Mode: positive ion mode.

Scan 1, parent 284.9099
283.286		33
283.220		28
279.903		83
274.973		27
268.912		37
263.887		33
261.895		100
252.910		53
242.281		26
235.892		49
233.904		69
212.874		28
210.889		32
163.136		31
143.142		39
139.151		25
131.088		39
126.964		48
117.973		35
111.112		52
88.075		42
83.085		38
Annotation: No confident formula. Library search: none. Retention 612 s.

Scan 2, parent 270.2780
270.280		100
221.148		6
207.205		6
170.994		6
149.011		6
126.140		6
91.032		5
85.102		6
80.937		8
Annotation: Best ion formula, uncertain: C17H36NO+. This scan alone may not settle the call. Retention 603 s.

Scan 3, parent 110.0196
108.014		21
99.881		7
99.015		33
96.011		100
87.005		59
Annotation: Reads as magnesium adduct ion (MgC2H7O2Na+). This scan alone may not settle the call. Retention 196 s.

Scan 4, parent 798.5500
798.556		13 <C40H81NO12P+ precursor>
636.493		8 <C34H71NO7P+ (loss of C6H10O5)>
540.525		7
539.524		32
538.518		100 <C34H68NO3+>
520.510		5 <C34H66NO2+>
326.306		7 <C20H40NO2+>
Annotation: Probably PI-Cer 34:0;O3, C40H80NO12P, as [M+H]+. Retention 594 s.

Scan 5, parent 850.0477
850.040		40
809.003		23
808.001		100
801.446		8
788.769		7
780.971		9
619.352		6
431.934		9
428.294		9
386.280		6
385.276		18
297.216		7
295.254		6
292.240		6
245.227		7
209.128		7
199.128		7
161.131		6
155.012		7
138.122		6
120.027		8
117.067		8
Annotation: Precursor loses C3H6 to 808.001. No confident formula. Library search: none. Retention 598 s.

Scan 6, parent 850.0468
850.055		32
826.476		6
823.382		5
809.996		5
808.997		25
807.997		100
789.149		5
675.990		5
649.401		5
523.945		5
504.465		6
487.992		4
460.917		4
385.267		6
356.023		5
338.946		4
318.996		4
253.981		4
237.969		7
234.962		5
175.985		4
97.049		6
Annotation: Precursor loses C3H6 to 807.997. No confident formula. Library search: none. Retention 497 s.

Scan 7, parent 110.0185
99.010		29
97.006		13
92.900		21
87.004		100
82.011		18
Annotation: Reads as magnesium adduct ion (MgC2H7O2Na+). This scan alone may not settle the call. Retention 400 s.

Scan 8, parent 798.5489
798.545		16 <C40H81NO12P+ precursor>
636.504		5 <C34H70NO9+ (loss of C6H11O3P)>
540.524		6
539.524		28
538.519		100 <C34H68NO3+>
520.513		8
326.309		5
Annotation: Probably PI-Cer 34:0;O3, C40H80NO12P, as [M+H]+. Retention 562 s.

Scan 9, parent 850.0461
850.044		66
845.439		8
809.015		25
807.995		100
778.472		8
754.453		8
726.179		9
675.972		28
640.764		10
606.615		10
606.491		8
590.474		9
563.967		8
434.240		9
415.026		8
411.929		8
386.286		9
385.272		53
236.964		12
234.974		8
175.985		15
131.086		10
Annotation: Precursor loses C3H6 to 807.995. No confident formula. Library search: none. Retention 530 s.

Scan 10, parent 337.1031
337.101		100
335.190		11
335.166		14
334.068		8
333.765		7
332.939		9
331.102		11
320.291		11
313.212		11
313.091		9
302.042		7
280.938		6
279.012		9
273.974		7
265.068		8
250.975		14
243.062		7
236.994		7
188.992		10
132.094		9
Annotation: Best ion formula, uncertain: C18H18NaO5+. This ion alone may not settle the call. Retention 198 s.

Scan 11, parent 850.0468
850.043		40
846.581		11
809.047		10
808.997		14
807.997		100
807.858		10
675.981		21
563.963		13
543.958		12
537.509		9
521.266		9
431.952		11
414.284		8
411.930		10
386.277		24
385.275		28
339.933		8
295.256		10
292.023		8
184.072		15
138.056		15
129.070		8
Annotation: Precursor loses C3H6 to 807.997. No confident formula. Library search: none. Retention 596 s.

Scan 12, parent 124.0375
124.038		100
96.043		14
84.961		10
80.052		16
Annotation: Ion C6H6NO2+, likely [M+H]+ of C6H5NO2; structure open. Retention 372 s.

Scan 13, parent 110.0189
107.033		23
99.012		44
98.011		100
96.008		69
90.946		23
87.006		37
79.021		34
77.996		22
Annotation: Reads as magnesium adduct ion (MgC2H7O2Na+). This scan alone may not settle the call. Retention 412 s.

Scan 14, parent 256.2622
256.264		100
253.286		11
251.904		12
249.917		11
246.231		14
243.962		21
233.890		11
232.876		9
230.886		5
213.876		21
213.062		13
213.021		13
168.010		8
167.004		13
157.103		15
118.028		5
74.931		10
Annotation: Best ion formula, uncertain: C16H34NO+. This scan alone may not settle the call. Much of the strong signal is not assigned to this ion. Retention 546 s.

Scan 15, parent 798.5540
798.555		12 <C40H81NO12P+ precursor>
795.513		5
540.528		6
539.520		35
538.519		100 <C34H68NO3+>
308.302		6
145.059		6
Annotation: A weak lead: PI-Cer 34:0;O3, C40H80NO12P, [M+H]+. This scan alone may not settle the call. Retention 532 s.

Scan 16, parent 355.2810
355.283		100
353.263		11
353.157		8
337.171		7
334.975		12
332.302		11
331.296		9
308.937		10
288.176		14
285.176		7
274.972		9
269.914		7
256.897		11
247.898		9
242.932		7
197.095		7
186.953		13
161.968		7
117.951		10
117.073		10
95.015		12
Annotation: Best ion formula, uncertain: C21H39O4+. This scan alone may not settle the call. Retention 518 s.

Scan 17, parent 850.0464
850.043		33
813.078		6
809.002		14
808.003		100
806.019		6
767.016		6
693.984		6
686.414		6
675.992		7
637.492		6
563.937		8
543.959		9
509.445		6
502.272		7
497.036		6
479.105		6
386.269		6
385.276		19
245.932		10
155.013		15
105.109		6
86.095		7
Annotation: Precursor loses C3H6 to 808.003. No confident formula. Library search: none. Retention 596 s.

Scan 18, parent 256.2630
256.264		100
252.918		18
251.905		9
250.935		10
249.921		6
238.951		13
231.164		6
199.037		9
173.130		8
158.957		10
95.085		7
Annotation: Best ion formula, uncertain: C16H34NO+. This scan alone may not settle the call. Retention 545 s.

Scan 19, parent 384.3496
370.264		9
344.720		8
340.871		7
340.306		10
339.339		25
338.342		100 <C22H44NO+ (loss of CH2O2)>
335.848		9
323.264		9
322.332		7
305.094		9
279.233		7
266.901		7
251.273		9 <C18H35+ (loss of C5H11NO3)>
240.887		10
222.122		8
204.892		7
181.160		10
167.144		8 <C11H19O+>
149.129		13
128.110		8
125.097		8
123.122		7
Annotation: [M+H]+ of C23H45NO3; a weak lead is 4-hydroxy-1-octadecylpyrrolidine-2-carboxylic acid, CCCCCCCCCCCCCCCCCCN1CC(O)CC1C(=O)O or something close to it. This scan alone may not settle the call. Retention 613 s.
Ranked candidates for C23H45NO3 [M+H]+: 4-hydroxy-1-octadecylpyrrolidine-2-carboxylic acid, CCCCCCCCCCCCCCCCCCN1CC(O)CC1C(=O)O, p=14% | not listed, p=86%

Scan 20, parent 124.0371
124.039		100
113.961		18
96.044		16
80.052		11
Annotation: Best ion formula, uncertain: C4H7NNaO2+. This scan alone may not settle the call. Retention 208 s.

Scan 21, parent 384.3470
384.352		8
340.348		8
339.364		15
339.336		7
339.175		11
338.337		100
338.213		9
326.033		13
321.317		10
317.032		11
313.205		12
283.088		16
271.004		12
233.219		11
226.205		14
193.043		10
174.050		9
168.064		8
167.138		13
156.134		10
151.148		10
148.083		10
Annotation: Best ion formula, uncertain: C23H46NO3+. Retention 615 s.

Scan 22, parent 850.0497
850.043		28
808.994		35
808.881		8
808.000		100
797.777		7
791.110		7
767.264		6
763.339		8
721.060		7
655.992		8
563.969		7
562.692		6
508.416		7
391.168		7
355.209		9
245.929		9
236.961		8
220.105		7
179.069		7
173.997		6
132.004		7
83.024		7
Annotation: Precursor loses C3H6 to 808.000. No confident formula. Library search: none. Retention 430 s.

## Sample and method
Sample origin: Mus musculus
Acquired on: maXis
Material: feces
Treatment: Streptococcus with saline
Project: CalTech murine model autism study
Accession: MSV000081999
